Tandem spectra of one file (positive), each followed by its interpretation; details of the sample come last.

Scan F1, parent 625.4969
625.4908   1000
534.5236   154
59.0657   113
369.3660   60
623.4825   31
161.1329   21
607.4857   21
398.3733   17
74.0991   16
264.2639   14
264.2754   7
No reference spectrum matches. No confident formula. Mass differences fit H2O to 607.4857. Fragments with one fitting formula: 161.1329 C12H17+. Retention time: 7.2 min.

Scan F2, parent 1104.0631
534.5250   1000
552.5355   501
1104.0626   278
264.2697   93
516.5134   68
Tentative composition C70H139N2O6+. Much of the strong signal is not assigned to this ion. Retention time: 7.2 min.

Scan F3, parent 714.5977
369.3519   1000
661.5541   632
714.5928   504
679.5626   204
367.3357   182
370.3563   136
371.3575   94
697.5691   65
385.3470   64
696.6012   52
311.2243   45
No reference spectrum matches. Tentative formulas, best first: C40H80N3O7+ (86% of fragment height). The first would be C40H76N2O7 as [M+NH4]+. If C40H80N3O7+: fragments: 679.5626 C40H75N2O6+, 661.5541 C40H73N2O5+, 385.3470 C27H45O+, 369.3519 C27H45+, 367.3357 C27H43+, 311.2243 C18H31O4+. Mass differences fit H2O + NH3 to 679.5626. Retention time: 7.5 min.

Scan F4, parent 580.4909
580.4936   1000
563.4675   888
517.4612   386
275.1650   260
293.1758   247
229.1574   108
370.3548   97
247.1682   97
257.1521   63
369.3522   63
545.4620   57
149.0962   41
Likely formula C35H62O5 ([M+NH4]+, ion C35H66NO5+). Retention time: 6.8 min.
Assigned peaks: 580.4936 C35H66NO5+ precursor; 563.4675 C35H63O5+; 517.4612 C34H61O3+; 293.1758 C17H25O4+; 275.1650 C17H23O3+; 247.1682 C16H23O2+; 149.0962 C10H13O+

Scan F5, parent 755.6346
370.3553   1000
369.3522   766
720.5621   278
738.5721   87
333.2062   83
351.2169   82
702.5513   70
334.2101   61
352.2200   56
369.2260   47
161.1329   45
Tentative composition C47H83N2O5+. Another ion of the same compound would help confirm this. Retention time: 7.1 min.
Assigned peaks: 369.3522 C27H45+; 351.2169 C20H31O5+; 333.2062 C20H29O4+; 161.1329 C12H17+

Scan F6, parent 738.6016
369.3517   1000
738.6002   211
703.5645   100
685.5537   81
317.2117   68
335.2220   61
[M+NH4]+ of C47H76O5; a weak lead is CCCCCC(O)C=CC1C(O)CC(=O)C1CC=CCCCC(=O)OC1CCC2(C)C(=CCC3C2CCC2(C)C(C(C)CCCC(C)C)CCC32)C1 or something close to it. Likely class: Steroids and steroid derivatives. Retention time: 7.5 min.
Possible structures for C47H76O5 [M+NH4]+ (probability): CCCCCC(O)C=CC1C(O)CC(=O)C1CC=CCCCC(=O)OC1CCC2(C)C(=CCC3C2CCC2(C)C(C(C)CCCC(C)C)CCC32)C1 0.30; something else 0.70
Assigned peaks: 738.6002 C47H80NO5+ precursor; 703.5645 C47H75O4+; 685.5537 C47H73O3+; 369.3517 C27H45+; 335.2220 C20H31O4+; 317.2117 C20H29O3+

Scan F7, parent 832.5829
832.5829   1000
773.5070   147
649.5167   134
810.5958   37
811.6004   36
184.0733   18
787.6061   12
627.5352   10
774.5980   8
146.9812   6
Likely formula C46H84NO8P ([M+Na]+, ion C46H84NNaO8P+). Likely class: Glycerophospholipids. Retention time: 6.9 min.
Assigned peaks: 832.5829 C46H84NNaO8P+ precursor; 773.5070 C43H75NaO8P+; 146.9812 C2H5NaO4P+

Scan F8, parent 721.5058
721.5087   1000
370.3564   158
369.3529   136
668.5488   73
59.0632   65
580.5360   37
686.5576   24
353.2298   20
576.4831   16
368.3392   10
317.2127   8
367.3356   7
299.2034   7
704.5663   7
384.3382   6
Tentative composition C44H70N2O4P+. Another ion of the same compound would help confirm this. Retention time: 7.7 min.

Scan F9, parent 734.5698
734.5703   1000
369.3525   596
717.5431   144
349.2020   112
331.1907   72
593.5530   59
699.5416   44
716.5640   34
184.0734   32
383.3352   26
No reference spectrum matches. No confident formula. Mass differences fit NH3 to 717.5431. Retention time: 7.5 min.

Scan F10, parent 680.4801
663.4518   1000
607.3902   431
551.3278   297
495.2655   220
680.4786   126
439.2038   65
[M+NH4]+ of C42H63O4P; probably Tris(2,4-di-tert-butylphenyl)phosphate, CC(C)(C)c1ccc(OP(=O)(Oc2ccc(C(C)(C)C)cc2C(C)(C)C)Oc2ccc(C(C)(C)C)cc2C(C)(C)C)c(C(C)(C)C)c1 or a near isomer. Likely class: Organic phosphoric acids and derivatives. Retention time: 7.6 min.
Possible structures for C42H63O4P [M+NH4]+ (probability): Tris(2,4-di-tert-butylphenyl)phosphate, CC(C)(C)c1ccc(OP(=O)(Oc2ccc(C(C)(C)C)cc2C(C)(C)C)Oc2ccc(C(C)(C)C)cc2C(C)(C)C)c(C(C)(C)C)c1 0.36; tris(3,5-ditert-butylphenyl) phosphate, CC(C)(C)c1cc(OP(=O)(Oc2cc(C(C)(C)C)cc(C(C)(C)C)c2)Oc2cc(C(C)(C)C)cc(C(C)(C)C)c2)cc(C(C)(C)C)c1 0.04; something else 0.60
Assigned peaks: 680.4786 C42H67NO4P+ precursor; 663.4518 C42H64O4P+; 607.3902 C38H56O4P+; 551.3278 C34H48O4P+; 495.2655 C30H40O4P+; 439.2038 C26H32O4P+

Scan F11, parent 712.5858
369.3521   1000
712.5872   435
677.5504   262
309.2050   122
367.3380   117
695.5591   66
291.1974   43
Likely formula C45H74O5 ([M+NH4]+, ion C45H78NO5+). Retention time: 7.6 min.
Possible structures for C45H74O5 [M+NH4]+ (probability): CCCCCC(O)C=CC1C(O)CC(O)C1CC=CCC(=O)OC1CCC2(C)C(=CCC3C2CCC2(C)C(C(C)CCCC(C)C)CCC32)C1 0.26; something else 0.74
Assigned peaks: 712.5872 C45H78NO5+ precursor; 695.5591 C45H75O5+; 677.5504 C45H73O4+; 369.3521 C27H45+; 367.3380 C27H43+; 309.2050 C18H29O4+; 291.1974 C18H27O3+

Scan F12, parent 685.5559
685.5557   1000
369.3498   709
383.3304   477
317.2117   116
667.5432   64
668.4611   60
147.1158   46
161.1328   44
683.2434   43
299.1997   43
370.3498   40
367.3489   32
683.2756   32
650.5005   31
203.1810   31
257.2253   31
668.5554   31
Tentative composition C47H73O3+. Another ion of the same compound would help confirm this. Retention time: 7.7 min.

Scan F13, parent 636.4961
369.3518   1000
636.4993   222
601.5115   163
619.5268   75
[M+NH4]+ of C41H62O4; a weak lead is CCC1CC(C)OC(c2ccc(C(=O)OC3CCC4(C)C(=CCC5C4CCC4(C)C(C(C)CCCC(C)C)CCC54)C3)cc2)O1 or something close to it. Likely class: Steroids and steroid derivatives. Retention time: 7.4 min.
Possible structures for C41H62O4 [M+NH4]+ (probability): CCC1CC(C)OC(c2ccc(C(=O)OC3CCC4(C)C(=CCC5C4CCC4(C)C(C(C)CCCC(C)C)CCC54)C3)cc2)O1 0.11; something else 0.89
Assigned peaks: 636.4993 C41H66NO4+ precursor; 369.3518 C27H45+

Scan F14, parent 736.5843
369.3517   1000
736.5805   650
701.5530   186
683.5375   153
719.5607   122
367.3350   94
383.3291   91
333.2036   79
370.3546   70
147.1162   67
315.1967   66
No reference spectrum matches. Tentative formulas, best first: C42H78N3O7+ (88% of fragment height). Mass differences fit NH3 to 719.5607, H2O + NH3 to 701.5530. Retention time: 7.1 min.

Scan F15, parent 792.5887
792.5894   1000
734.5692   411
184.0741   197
Tentative composition C46H83NO7P+. This scan alone may not settle the call. Retention time: 6.6 min.

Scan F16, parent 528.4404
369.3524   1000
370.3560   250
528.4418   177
Tentative composition C34H58NO3+. Retention time: 7.1 min.
Assigned peaks: 528.4418 C34H58NO3+ precursor; 369.3524 C27H45+

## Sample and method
Organism or sample type: Rattus norvegicus
Feeding state: Fast
Material: plasma
Treatment: caloric restriction 40%
Method: reversed phase LC-QTOF
Genotype: high capacity runner
Time: 52 weeks of diet
Study: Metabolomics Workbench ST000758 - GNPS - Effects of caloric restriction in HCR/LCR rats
